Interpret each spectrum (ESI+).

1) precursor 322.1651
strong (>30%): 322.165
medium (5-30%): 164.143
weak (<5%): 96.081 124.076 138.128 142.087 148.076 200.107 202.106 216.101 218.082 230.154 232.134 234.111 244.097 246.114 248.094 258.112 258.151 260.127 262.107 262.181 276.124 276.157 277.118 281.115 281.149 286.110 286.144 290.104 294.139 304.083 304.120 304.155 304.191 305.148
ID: C17H24NO5+; most likely C17H23NO5 as [M+H]+. No structure assigned. tR 3.3 min.

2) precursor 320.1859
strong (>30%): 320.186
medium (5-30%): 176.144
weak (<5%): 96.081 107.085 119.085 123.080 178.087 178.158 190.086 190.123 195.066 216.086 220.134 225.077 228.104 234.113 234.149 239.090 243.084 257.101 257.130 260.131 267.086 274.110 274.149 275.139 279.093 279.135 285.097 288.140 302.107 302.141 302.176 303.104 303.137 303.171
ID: Best ion formula, uncertain: C18H26NO4+. tR 3.4 min.

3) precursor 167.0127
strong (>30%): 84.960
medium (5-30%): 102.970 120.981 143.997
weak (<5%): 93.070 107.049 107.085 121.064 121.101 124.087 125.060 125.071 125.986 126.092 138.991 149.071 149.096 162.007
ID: Likely inorganic or metal-containing ion. (p = 0.80). tR 3.6 min.

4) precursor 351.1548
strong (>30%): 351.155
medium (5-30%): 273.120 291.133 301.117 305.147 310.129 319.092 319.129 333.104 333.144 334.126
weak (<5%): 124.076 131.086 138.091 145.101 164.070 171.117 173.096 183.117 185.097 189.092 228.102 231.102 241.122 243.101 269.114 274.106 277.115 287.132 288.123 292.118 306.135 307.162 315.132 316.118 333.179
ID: Best ion formula, uncertain: C17H23N2O6+. (p = 0.75). tR 3.5 min.
Peaks:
  124.076 C7H10NO+
  131.086 C10H11+
  138.091 C8H12NO+
  145.101 C11H13+
  164.070 C9H10NO2+ loss of C8H13NO4
  171.117 C13H15+ loss of C4H8N2O6
  173.096 C12H13O+ loss of C5H10N2O5
  183.117 C14H15+ loss of C3H8N2O6
  185.097 C13H13O+ loss of C4H10N2O5
  189.092 C12H13O2+ loss of C5H10N2O4
  228.102 C14H14NO2+ loss of C3H9NO4
  231.102 C14H15O3+ loss of C3H8N2O3
  241.122 C16H17O2+ loss of CH6N2O4
  243.101 C15H15O3+ loss of C2H8N2O3
  273.120 C12H19NO6+•
  288.123 C16H18NO4+ loss of CH5NO2
  291.133 C15H19N2O4+ loss of C2H4O2
  292.118 C15H18NO5+ loss of C2H5NO
  310.129 C15H20NO6+ loss of C2H3N
  316.118 C17H18NO5+ loss of H2O + NH3
  319.129 C16H19N2O5+ loss of CH4O
  333.144 C17H21N2O5+ loss of H2O
  351.155 precursor

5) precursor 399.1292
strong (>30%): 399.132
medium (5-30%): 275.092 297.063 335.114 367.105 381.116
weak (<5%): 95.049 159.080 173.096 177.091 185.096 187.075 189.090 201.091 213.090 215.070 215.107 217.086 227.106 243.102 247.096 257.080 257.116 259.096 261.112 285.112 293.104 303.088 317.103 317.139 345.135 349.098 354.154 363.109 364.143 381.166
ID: Probably not a sample metabolite as such: calcium adduct ion, CaC15H25N3O7+. (p = 0.51). tR 3.6 min.

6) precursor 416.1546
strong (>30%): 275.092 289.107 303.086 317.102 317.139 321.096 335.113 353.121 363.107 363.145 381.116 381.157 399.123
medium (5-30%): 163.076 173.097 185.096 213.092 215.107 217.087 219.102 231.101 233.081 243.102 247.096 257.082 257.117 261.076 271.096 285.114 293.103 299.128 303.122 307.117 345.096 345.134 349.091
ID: C18H26NO10+; most likely C18H22O10 as [M+NH4]+. No structure assigned. (p = 0.94). tR 3.5 min.
Peaks:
  163.076 C10H11O2+
  173.097 C12H13O+
  185.096 C13H13O+
  215.107 C14H15O2+
  217.087 C13H13O3+ loss of C5H13NO7
  219.102 C13H15O3+ loss of C5H11NO7
  231.101 C14H15O3+ loss of C4H11NO7
  233.081 C13H13O4+ loss of C5H13NO6
  243.102 C15H15O3+ loss of C3H11NO7
  247.096 C14H15O4+ loss of C4H11NO6
  257.082 C15H13O4+ loss of C3H13NO6
  257.117 C16H17O3+ loss of C2H9NO7
  271.096 C16H15O4+ loss of C2H11NO6
  275.092 C15H15O5+ loss of C3H11NO5
  289.107 C16H17O5+ loss of C2H9NO5
  303.086 C16H15O6+ loss of C2H11NO4
  303.122 C17H19O5+ loss of CH7NO5
  307.117 C16H19O6+ loss of C2H7NO4
  317.102 C17H17O6+ loss of CH9NO4
  321.096 C16H17O7+ loss of C2H9NO3
  335.113 C17H19O7+ loss of CH7NO3
  345.096 C18H17O7+ loss of H9NO3
  349.091 C17H17O8+ loss of CH9NO2
  363.107 C18H19O8+ loss of 2 H2O + NH3

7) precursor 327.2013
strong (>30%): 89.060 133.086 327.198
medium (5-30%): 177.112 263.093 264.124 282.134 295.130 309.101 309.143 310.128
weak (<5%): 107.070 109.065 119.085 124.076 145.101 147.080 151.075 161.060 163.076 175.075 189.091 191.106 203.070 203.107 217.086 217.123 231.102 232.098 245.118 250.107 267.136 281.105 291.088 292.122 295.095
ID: Tentatively heptaethylene glycol, OCCOCCOCCOCCOCCOCCOCCO or a related isomer (C14H30O8, [M+H]+). (p = 0.68). tR 3.3 min.
Peaks:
  89.060 C4H9O2+
  133.086 C6H13O3+ loss of C8H18O5
  175.075 C11H11O2+ loss of C3H20O6
  177.112 C8H17O4+ loss of C6H14O4
  327.198 precursor
Chance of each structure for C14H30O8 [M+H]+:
  heptaethylene glycol, OCCOCCOCCOCCOCCOCCOCCO (0.14)
  not listed (0.86)

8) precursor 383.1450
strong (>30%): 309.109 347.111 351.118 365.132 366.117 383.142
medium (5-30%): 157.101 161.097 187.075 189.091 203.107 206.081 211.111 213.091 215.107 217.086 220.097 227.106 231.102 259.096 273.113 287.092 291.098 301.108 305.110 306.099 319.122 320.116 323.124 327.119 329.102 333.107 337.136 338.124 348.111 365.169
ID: Mass differences fit CH4O to 351.118, CH3NO to 338.124, C2H4O2 to 323.124. Fragments with one fitting formula: 157.101 C12H13+. tR 3.4 min.

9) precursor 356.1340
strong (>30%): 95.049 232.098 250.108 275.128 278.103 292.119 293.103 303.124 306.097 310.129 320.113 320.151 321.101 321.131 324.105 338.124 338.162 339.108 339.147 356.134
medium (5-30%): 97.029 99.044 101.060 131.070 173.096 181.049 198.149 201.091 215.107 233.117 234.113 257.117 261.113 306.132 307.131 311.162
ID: Best ion formula, uncertain: C16H22NO8+. (p = 0.85). tR 3.6 min.
Peaks:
  95.049 C6H7O+
  97.029 C5H5O2+
  99.044 C5H7O2+
  101.060 C5H9O2+
  131.070 C6H11O3+
  173.096 C12H13O+ loss of C4H9NO7
  181.049 C9H9O4+ loss of C7H13NO4
  201.091 C13H13O2+ loss of C3H9NO6
  215.107 C14H15O2+ loss of C2H7NO6
  232.098 C13H14NO3+ loss of C3H8O5
  233.117 C14H17O3+ loss of C2H5NO5
  234.113 C13H16NO3+ loss of C3H6O5
  250.108 C13H16NO4+ loss of C3H6O4
  261.113 C15H17O4+ loss of CH5NO4
  278.103 C14H16NO5+ loss of C2H6O3
  293.103 C15H17O6+ loss of CH5NO2
  306.097 C15H16NO6+ loss of CH6O2
  310.129 C15H20NO6+ loss of CH2O2
  320.113 C16H18NO6+ loss of 2 H2O
  338.124 C16H20NO7+ loss of H2O
  339.108 C16H19O8+ loss of NH3
  356.134 precursor
Chance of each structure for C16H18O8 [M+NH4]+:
  COC(=O)C1(O)OC2CC13C(=CC(=O)C3C)C1(C)COC(=O)C21O (0.12)
  not listed (0.88)

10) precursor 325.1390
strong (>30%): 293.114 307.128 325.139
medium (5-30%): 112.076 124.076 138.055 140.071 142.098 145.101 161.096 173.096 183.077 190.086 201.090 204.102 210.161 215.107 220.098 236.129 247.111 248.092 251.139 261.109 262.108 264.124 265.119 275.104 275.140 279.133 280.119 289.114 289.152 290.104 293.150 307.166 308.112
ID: C15H21N2O6+; most likely C15H20N2O6 as [M+H]+. No structure assigned. This scan alone may not settle the call. (p = 0.80). tR 3.5 min.
Peaks:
  112.076 C6H10NO+
  124.076 C7H10NO+
  138.055 C7H8NO2+ loss of C8H13NO4
  140.071 C7H10NO2+ loss of C8H11NO4
  145.101 C11H13+ loss of C4H8N2O6
  161.096 C11H13O+ loss of C4H8N2O5
  173.096 C12H13O+ loss of C3H8N2O5
  183.077 C8H11N2O3+ loss of C7H10O3
  190.086 C11H12NO2+ loss of C4H9NO4
  204.102 C12H14NO2+ loss of C3H7NO4
  215.107 C14H15O2+ loss of CH6N2O4
  220.098 C12H14NO3+ loss of C3H7NO3
  248.092 C13H14NO4+ loss of C2H7NO2
  251.139 C13H19N2O3+ loss of C2H2O3
  262.108 C14H16NO4+ loss of CH5NO2
  264.124 C14H18NO4+ loss of CH3NO2
  265.119 C13H17N2O4+ loss of C2H4O2
  275.104 C14H15N2O4+ loss of CH6O2
  279.133 C14H19N2O4+ loss of CH2O2
  280.119 C14H18NO5+ loss of CH3NO
  293.114 C14H17N2O5+ loss of CH4O
  307.128 C15H19N2O5+ loss of H2O
  308.112 C15H18NO6+ loss of NH3
  325.139 precursor

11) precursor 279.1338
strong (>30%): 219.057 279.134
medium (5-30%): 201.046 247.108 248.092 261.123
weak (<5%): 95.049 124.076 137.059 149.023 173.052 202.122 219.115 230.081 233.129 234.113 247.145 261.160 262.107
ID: Best ion formula, uncertain: C14H19N2O4+. tR 3.5 min.

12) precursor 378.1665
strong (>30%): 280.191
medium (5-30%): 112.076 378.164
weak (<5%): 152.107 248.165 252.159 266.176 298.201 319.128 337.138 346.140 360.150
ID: Mass differences fit H3PO4 to 280.191. Fragments with one fitting formula: 112.076 C6H10NO+. tR 3.4 min.

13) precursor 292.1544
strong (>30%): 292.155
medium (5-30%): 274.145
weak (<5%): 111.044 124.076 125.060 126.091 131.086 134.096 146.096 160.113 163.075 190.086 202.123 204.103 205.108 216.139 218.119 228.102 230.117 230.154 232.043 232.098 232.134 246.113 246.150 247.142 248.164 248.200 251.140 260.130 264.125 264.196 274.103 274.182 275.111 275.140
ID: Best ion formula, uncertain: C16H22NO4+. tR 3.4 min.

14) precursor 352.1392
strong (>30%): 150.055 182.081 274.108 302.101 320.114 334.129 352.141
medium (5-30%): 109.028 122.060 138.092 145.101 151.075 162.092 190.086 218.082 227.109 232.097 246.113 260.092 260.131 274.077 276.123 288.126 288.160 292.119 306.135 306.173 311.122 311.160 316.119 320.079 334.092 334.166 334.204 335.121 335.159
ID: C17H22NO7+; most likely C17H21NO7 as [M+H]+. No structure assigned. (p = 0.86). tR 3.6 min.
Peaks:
  109.028 C6H5O2+
  122.060 C7H8NO+
  138.092 C8H12NO+
  145.101 C11H13+
  150.055 C8H8NO2+
  151.075 C9H11O2+
  162.092 C10H12NO+ loss of C7H10O6
  182.081 C9H12NO3+ loss of C8H10O4
  190.086 C11H12NO2+ loss of C6H10O5
  218.082 C12H12NO3+ loss of C5H10O4
  232.097 C13H14NO3+ loss of C4H8O4
  246.113 C14H16NO3+ loss of C3H6O4
  260.092 C14H14NO4+ loss of C3H8O3
  274.108 C15H16NO4+ loss of C2H6O3
  276.123 C15H18NO4+ loss of C2H4O3
  316.119 C17H18NO5+ loss of 2 H2O
  334.129 C17H20NO6+ loss of H2O
  352.141 precursor

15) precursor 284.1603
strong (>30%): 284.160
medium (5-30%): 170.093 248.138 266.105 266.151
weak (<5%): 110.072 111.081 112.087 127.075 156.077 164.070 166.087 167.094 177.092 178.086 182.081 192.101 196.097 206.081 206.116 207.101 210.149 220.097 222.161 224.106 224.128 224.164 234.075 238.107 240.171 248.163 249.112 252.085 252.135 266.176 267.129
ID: Best ion formula, uncertain: C13H22N3O4+. tR 3.6 min.

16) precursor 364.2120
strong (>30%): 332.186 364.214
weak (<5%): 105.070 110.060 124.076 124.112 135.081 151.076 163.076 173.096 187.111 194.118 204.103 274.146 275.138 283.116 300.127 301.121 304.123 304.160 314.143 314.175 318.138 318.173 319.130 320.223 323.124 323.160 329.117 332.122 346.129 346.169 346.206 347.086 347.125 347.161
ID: C20H30NO5+; most likely C20H29NO5 as [M+H]+. No structure assigned. (p = 0.80). tR 3.5 min.
Peaks:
  124.112 C8H14N+
  314.175 C19H24NO3+ loss of CH6O2
  332.186 C19H26NO4+ loss of CH4O
  364.214 precursor

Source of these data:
Source given for the study: environmental samples
Instrument: Q Exactive
Material: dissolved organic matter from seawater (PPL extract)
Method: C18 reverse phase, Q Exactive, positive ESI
Extract: solid phase extraction (PPL), methanol
Data set: Lab ETNP 2017 and 2018
